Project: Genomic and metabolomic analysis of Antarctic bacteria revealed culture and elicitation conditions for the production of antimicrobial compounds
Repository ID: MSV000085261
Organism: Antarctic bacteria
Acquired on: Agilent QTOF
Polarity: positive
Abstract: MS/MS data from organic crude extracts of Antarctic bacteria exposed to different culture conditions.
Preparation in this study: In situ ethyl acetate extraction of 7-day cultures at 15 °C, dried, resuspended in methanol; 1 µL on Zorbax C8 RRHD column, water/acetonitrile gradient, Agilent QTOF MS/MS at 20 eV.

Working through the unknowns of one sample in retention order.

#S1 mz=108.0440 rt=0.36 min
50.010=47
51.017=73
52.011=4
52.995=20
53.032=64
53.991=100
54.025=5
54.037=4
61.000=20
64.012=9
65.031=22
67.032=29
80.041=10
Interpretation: Ion formula probably C6H6NO+. This scan alone may not settle the call. Much of the strong signal is not assigned to this ion.

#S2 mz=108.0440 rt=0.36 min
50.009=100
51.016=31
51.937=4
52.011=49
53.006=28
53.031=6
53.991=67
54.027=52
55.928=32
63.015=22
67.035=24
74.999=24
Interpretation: Ion formula probably C6H6NO+. This scan alone may not settle the call. Much of the strong signal is not assigned to this ion.

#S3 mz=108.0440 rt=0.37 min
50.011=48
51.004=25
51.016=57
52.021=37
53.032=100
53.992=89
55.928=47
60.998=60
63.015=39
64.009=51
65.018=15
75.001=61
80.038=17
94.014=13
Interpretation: Composition C6H6NO+; not identified further. This scan alone may not settle the call. Much of the strong signal is not assigned to this ion.

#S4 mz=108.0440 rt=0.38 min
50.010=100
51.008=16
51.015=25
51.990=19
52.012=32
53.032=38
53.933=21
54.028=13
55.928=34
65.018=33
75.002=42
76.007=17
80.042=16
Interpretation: Composition C6H6NO+; not identified further. This scan alone may not settle the call. Much of the strong signal is not assigned to this ion.

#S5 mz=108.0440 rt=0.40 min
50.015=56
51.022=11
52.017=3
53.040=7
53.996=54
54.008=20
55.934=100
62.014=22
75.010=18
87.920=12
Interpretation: C6H6NO+; most likely C6H5NO as [M+H]+. No structure assigned. Estimated probability 0.87.
Peaks: 53.996 = C2NO+; 53.040 = C4H5+; 51.022 = C4H3+

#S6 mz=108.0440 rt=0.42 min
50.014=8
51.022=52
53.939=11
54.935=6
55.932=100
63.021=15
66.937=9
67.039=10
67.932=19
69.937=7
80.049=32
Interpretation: Composition C6H6NO+; not identified further. This scan alone may not settle the call. Much of the strong signal is not assigned to this ion.

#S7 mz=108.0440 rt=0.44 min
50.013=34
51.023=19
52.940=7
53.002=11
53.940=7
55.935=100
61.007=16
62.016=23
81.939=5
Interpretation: Composition C6H6NO+; not identified further. This scan alone may not settle the call. Much of the strong signal is not assigned to this ion.

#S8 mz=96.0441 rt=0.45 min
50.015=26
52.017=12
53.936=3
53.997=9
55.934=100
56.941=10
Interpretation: Ion formula probably C5H6NO+. Much of the strong signal is not assigned to this ion.

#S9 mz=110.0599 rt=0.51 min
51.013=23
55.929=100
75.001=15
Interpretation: Ion formula probably C6H8NO+. Much of the strong signal is not assigned to this ion.

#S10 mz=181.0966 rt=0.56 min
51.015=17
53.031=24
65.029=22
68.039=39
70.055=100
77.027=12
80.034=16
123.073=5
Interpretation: Ion formula probably C9H13N2O2+. This scan alone may not settle the call. Much of the strong signal is not assigned to this ion.

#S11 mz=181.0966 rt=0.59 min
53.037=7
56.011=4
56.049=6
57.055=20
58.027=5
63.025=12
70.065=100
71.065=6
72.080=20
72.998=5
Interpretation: Ion formula probably C9H13N2O2+. Estimated probability 0.78.
Peaks: 72.080 = C4H10N+; 70.065 = C4H8N+; 58.027 = C2H4NO+; 56.049 = C3H6N+; 56.011 = C2H2NO+; 53.037 = C4H5+

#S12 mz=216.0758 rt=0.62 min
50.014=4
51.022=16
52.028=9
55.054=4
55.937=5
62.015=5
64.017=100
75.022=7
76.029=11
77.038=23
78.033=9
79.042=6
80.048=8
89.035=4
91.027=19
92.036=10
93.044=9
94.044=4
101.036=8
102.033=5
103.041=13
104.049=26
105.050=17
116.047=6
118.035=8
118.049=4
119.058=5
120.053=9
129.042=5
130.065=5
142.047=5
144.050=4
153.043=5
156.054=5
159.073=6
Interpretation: Ion formula probably C11H10N3O2+. Estimated probability 0.57.
Structure candidates for C11H9N3O2 [M+H]+, most likely first: O=C1CCN2C(=N1)N=c1ccccc1=C2O: 11%; Pirquinozol, O=c1[nH]c2ccccc2c2cc(CO)nn12: 5%; other: 84%
Peaks: 156.054 = C9H6N3+; 130.065 = C9H8N+; 104.049 = C7H6N+; 102.033 = C7H4N+; 93.044 = C5H5N2+; 80.048 = C5H6N+; 78.033 = C5H4N+; 77.038 = C6H5+; 64.017 = C4H2N+; 51.022 = C4H3+

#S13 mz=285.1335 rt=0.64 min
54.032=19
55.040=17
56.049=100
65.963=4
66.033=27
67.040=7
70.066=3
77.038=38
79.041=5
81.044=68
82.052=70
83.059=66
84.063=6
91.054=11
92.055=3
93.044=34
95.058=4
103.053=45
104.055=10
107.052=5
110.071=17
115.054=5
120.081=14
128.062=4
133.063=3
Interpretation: Formula candidates: C15H17N4O2+ (score 0.65, explains 89%). The first would be C15H16N4O2 as [M+H]+. Assuming C15H17N4O2+: assigned ions: 120.081 C8H10N+, 115.054 C9H7+, 110.071 C5H8N3+, 103.053 C8H7+, 93.044 C5H5N2+, 91.054 C7H7+, 83.059 C4H7N2+, 81.044 C4H5N2+, 77.038 C6H5+, 66.033 C4H4N+, 56.049 C3H6N+, 54.032 C3H4N+.

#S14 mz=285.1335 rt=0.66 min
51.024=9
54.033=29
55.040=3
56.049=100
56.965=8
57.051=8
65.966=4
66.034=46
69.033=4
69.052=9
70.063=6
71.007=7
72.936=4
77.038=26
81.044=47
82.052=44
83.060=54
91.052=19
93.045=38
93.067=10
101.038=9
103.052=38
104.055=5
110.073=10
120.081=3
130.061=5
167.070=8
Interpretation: Formula candidates: C15H17N4O2+ (score 0.64, explains 82%). The first would be C15H16N4O2 as [M+H]+. Assuming C15H17N4O2+: main product ions: 130.061 C4H8N3O2+, 103.052 C8H7+, 101.038 C8H5+, 93.045 C5H5N2+, 91.052 C7H7+, 83.060 C4H7N2+, 81.044 C4H5N2+, 77.038 C6H5+, 69.033 C4H5O+, 66.034 C4H4N+, 56.049 C3H6N+, 54.033 C3H4N+, 51.024 C4H3+.

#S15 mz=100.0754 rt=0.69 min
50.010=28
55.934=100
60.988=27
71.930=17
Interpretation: Ion formula probably C5H10NO+. Much of the strong signal is not assigned to this ion.

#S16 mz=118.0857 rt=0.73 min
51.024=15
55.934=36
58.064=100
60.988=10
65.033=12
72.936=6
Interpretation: Ion formula probably C5H12NO2+. Estimated probability 0.86.
Peaks: 58.064 = C3H8N+; 51.024 = C4H3+
